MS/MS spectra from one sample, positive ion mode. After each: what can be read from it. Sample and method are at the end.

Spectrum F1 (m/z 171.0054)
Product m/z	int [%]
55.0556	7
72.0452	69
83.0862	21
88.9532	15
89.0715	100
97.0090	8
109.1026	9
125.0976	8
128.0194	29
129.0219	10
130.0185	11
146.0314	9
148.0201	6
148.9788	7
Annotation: No annotation. Observed at 1.6 min.

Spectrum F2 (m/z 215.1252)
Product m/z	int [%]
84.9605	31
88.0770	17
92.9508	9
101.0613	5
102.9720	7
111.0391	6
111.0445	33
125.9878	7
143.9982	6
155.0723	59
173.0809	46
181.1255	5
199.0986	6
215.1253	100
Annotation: Not annotated. Observed at 1.7 min.

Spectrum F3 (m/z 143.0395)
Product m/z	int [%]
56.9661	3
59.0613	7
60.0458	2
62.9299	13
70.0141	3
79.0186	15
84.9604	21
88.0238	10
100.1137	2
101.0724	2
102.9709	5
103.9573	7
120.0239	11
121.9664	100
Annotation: No confident match or formula. Observed at 1.7 min.

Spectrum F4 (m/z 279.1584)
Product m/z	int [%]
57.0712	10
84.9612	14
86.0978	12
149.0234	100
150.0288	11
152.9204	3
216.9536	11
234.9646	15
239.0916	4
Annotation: Low-mass fragments fit 86.0978 C5H12N+, 57.0712 C4H9+. Observed at 1.7 min.

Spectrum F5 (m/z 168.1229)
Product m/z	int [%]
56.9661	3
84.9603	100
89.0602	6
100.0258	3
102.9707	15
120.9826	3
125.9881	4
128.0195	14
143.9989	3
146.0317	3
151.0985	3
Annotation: The ion is C6H18NO4+. Much of the strong signal is not assigned to this ion. Observed at 1.7 min.

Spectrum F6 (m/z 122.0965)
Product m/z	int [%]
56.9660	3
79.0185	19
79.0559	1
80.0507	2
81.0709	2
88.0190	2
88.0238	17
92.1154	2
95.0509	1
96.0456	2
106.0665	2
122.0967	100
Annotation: Ion C8H12N+, likely [M+H]+ of C8H11N; structure open. Observed at 1.7 min.

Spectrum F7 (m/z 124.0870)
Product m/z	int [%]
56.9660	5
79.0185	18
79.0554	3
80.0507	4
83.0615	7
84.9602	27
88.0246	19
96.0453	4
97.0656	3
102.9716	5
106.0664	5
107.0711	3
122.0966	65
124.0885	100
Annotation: Tentative composition C6H10N3+. Observed at 1.7 min.

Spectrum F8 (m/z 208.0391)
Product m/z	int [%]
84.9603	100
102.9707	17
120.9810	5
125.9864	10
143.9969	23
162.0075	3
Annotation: Reads as calcium adduct ion (CaC7H10N3O2+). Observed at 1.7 min.

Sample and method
Source given for the study: Law enforcement seizures, Powder
Study design: Forty-two seized new psychoactive substance powders were dissolved in methanol and analysed by LC-HRMS to test spectrum-based screening against a crowd-sourced consensus fragment library. Each sample is a different compound, so there are no experimental groups to compare.
Extract: methanol
Material: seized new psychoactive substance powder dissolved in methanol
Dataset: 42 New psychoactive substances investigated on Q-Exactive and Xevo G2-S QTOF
